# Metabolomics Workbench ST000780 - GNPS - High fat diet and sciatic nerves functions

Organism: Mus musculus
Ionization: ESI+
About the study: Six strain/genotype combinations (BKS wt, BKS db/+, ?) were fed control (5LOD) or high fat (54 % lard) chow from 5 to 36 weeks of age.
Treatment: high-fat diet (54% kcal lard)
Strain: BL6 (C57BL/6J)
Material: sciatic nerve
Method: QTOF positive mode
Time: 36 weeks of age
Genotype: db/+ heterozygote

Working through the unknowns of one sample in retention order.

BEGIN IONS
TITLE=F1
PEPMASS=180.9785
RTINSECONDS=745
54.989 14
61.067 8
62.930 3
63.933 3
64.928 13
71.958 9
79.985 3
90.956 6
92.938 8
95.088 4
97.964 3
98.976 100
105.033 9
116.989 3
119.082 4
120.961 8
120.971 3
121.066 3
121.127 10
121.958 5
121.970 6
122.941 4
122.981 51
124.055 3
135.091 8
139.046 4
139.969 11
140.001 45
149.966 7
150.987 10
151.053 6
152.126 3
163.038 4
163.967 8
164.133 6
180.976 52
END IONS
Reads as inorganic or metal-containing ion. Confidence 0.80.

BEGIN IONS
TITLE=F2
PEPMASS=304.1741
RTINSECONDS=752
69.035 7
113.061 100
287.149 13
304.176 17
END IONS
[M+NH4]+ of C14H22O6; a weak lead is C=C(C)C(=O)OCCOCCOCCOC(=O)C(=C)C or something close to it. Class: Carboxylic acids and derivatives. Confidence 0.52.
Candidates for C14H22O6 [M+NH4]+, with the chance of each: C=C(C)C(=O)OCCOCCOCCOC(=O)C(=C)C, p=0.47; not listed, p=0.53
Peak assignments: 304.176 = precursor; 287.149 = C14H23O6+; 113.061 = C6H9O2+

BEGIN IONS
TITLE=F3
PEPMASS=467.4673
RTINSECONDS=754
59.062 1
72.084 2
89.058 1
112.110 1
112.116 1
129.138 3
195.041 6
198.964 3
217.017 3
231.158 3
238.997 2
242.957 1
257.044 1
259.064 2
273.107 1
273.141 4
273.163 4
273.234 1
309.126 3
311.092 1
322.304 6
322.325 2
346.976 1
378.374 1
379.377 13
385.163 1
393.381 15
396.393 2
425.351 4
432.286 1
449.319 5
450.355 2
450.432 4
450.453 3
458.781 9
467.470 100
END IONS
Best ion formula, uncertain: C28H59N4O+.

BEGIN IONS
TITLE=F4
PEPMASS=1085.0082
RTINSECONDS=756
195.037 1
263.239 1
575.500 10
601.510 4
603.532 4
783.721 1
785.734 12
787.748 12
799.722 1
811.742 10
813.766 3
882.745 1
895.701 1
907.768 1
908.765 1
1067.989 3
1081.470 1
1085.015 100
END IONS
Best ion formula, uncertain: C70H134NO6+. Confidence 0.88.
Peak assignments: 1085.015 = precursor; 1067.989 = C70H131O6+; 813.766 = C54H101O4+; 811.742 = C53H97NO4+•; 799.722 = C52H95O5+; 787.748 = C51H97NO4+•; 785.734 = C52H97O4+; 783.721 = C52H95O4+; 603.532 = C39H71O4+; 601.510 = C38H67NO4+•; 263.239 = C18H31O+

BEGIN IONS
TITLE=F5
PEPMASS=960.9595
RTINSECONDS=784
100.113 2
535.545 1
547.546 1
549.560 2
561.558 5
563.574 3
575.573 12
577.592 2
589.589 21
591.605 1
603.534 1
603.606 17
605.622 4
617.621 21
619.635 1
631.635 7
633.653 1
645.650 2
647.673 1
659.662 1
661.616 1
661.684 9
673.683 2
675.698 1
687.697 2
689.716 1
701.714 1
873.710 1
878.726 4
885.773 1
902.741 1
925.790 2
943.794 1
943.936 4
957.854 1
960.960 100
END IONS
Neutral losses: NH3 to 943.936. By mass alone: 100.113 C6H14N+. No formula scored well. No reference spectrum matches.

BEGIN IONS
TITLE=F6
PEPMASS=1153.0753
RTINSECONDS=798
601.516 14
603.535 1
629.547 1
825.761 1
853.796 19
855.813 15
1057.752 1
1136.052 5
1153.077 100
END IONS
Best ion formula, uncertain: C75H142NO6+.
Peak assignments: 1153.077 = precursor; 1136.052 = C75H139O6+; 855.813 = C57H107O4+; 853.796 = C57H105O4+

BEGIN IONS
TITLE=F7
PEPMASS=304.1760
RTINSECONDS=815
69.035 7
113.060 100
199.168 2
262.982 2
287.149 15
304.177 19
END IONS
[M+NH4]+ of C14H22O6; a weak lead is C=C(C)C(=O)OCCOCCOCCOC(=O)C(=C)C or something close to it. Class: Carboxylic acids and derivatives. Confidence 0.52.
Candidates for C14H22O6 [M+NH4]+, with the chance of each: C=C(C)C(=O)OCCOCCOCCOC(=O)C(=C)C, p=0.47; not listed, p=0.53
Peak assignments: 304.177 = precursor; 287.149 = C14H23O6+; 113.060 = C6H9O2+

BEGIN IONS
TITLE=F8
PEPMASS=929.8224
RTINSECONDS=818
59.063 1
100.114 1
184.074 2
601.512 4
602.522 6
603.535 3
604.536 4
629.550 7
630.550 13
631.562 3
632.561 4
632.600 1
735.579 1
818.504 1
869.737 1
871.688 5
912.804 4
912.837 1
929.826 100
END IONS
Neutral losses: NH3 to 912.804. No formula scored well. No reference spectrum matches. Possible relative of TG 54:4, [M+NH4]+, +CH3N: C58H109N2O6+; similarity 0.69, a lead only.
